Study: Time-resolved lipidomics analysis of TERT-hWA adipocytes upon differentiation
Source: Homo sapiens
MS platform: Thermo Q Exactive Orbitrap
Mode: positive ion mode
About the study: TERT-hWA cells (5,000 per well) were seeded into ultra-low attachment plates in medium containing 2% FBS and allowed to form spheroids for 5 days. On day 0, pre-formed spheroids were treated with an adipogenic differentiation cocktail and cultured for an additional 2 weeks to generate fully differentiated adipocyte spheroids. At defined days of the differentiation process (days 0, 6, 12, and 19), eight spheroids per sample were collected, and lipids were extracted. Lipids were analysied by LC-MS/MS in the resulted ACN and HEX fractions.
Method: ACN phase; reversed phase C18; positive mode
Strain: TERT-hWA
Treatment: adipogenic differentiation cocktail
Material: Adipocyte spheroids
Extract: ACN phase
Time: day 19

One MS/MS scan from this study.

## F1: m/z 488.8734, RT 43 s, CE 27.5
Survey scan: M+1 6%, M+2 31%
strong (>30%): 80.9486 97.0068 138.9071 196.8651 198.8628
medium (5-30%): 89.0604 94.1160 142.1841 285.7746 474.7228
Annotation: Reads as inorganic or metal-containing ion.
